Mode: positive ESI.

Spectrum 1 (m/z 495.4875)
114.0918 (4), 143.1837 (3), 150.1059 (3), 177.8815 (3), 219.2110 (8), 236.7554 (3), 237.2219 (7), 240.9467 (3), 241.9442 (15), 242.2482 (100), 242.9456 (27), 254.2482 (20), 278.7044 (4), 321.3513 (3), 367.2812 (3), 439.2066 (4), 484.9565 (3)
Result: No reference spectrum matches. Ranked ion formulas (unconfirmed): C31H63N2O2+ (score 0.35, explains 45%). Elutes at 19.9 min.

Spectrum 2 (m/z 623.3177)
283.0632 (10), 443.3019 (100, C24H43O7+), 444.3351 (6), 605.4067 (13)
Result: Tentatively the lipid LPI 18:0 (C27H53O12P, [M+Na]+). A better scan would help confirm this. (p = 0.69). Elutes at 19.7 min.

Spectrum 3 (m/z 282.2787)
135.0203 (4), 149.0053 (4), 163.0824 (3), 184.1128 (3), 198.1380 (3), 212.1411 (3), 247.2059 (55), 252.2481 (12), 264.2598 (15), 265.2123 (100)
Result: Ion formula probably C18H36NO+. Some main peaks are unassigned, so the spectrum may be mixed. Elutes at 19.8 min.

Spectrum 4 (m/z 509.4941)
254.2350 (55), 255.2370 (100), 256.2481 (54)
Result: Ion formula probably C32H63N2O2+. The selected precursor is its M+2 isotope peak. Elutes at 19.6 min.

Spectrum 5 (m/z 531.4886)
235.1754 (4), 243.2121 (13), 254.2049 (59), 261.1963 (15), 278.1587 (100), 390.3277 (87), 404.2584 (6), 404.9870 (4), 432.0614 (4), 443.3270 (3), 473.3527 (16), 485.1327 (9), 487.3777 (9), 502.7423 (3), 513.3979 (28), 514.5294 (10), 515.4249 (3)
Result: Ion formula probably C34H63N2O2+. A better scan would help confirm this. Elutes at 19.5 min.

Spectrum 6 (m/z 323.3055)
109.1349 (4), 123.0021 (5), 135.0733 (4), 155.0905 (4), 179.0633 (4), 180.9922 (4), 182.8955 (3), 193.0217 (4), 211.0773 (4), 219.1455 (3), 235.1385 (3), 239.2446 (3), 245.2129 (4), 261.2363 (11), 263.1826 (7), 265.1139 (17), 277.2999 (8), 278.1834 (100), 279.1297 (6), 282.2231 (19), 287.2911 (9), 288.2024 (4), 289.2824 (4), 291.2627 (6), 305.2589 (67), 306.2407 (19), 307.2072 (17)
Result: Ion formula probably C20H39N2O+. A better scan would help confirm this. Some main peaks are unassigned, so the spectrum may be mixed. Elutes at 19.2 min.

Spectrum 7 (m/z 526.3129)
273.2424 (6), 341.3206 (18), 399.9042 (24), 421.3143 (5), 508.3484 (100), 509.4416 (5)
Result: Ion formula probably C24H49NO9P+. A better scan would help confirm this. Some main peaks are unassigned, so the spectrum may be mixed. Elutes at 19.9 min.

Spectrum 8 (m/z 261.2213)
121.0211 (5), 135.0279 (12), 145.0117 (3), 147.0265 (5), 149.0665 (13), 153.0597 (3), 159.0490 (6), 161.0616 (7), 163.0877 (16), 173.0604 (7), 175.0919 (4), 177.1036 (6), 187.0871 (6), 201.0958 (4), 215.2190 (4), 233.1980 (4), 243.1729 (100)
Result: Ion formula probably C18H29O+. A better scan would help confirm this. Some main peaks are unassigned, so the spectrum may be mixed. Elutes at 19.1 min.

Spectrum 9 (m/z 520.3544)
419.3093 (12), 461.3838 (11), 475.3195 (100, C28H46NO3P+•), 502.6092 (5), 503.3945 (4)
Result: Ion formula probably C30H51NO4P+. A better scan would help confirm this. (p = 0.73). Elutes at 19.2 min.

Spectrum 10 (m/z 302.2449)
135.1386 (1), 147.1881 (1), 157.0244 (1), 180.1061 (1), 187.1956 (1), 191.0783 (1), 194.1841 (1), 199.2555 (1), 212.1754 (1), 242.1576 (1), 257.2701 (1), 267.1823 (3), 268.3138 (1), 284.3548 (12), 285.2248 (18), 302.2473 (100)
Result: The ion is C18H33NNaO+. This ion alone may not settle the call. Elutes at 20.0 min.

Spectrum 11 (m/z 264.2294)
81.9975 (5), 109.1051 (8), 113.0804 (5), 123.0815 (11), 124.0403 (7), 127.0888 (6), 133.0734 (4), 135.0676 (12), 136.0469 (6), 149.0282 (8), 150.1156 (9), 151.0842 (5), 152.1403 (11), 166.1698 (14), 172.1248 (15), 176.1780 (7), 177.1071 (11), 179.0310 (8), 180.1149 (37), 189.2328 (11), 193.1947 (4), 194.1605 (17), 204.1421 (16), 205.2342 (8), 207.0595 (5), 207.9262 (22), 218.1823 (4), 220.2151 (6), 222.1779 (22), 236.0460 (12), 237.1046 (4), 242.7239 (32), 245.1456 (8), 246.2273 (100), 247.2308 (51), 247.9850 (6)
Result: Ion formula probably C15H31NNaO+. This ion alone may not settle the call. Elutes at 20.1 min.

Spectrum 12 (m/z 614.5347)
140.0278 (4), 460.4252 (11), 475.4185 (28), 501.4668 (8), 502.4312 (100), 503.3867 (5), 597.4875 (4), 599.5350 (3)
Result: Ion formula probably C36H72NO6+. A better scan would help confirm this. Some main peaks are unassigned, so the spectrum may be mixed. Elutes at 19.8 min.

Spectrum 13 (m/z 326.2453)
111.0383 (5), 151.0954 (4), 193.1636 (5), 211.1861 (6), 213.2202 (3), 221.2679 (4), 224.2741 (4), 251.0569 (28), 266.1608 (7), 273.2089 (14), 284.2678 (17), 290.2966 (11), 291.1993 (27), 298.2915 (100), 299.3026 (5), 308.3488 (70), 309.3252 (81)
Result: The ion is C20H33NNaO+. This ion alone may not settle the call. Elutes at 20.2 min.

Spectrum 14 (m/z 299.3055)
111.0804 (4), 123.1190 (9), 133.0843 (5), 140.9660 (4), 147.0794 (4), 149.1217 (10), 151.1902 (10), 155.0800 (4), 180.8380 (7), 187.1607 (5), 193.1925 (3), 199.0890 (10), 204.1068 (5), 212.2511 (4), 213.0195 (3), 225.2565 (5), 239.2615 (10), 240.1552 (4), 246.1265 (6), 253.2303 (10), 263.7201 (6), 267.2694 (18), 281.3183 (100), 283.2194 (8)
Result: Ion formula probably C18H39N2O+. A better scan would help confirm this. Elutes at 19.5 min.

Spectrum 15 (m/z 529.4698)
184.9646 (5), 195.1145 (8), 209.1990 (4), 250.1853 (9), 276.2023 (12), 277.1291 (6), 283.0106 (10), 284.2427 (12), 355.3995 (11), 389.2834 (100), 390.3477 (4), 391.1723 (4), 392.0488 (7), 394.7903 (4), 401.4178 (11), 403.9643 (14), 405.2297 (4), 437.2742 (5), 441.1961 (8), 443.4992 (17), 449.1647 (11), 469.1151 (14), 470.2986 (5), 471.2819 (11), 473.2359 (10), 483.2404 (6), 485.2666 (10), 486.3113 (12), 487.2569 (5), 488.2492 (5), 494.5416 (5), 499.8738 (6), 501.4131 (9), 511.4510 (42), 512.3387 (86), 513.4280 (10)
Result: Ion formula probably C32H62N2NaO2+. This ion alone may not settle the call. Some main peaks are unassigned, so the spectrum may be mixed. Elutes at 19.5 min.

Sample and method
Organism: Homo sapiens
Instrument: LTQ Orbitrap Velos
Time: 3 hours
Method: lipidomics, positive mode
Treatment: MERS-CoV delta4b mutant infection
Material: Calu-3 2B4 cells
Title: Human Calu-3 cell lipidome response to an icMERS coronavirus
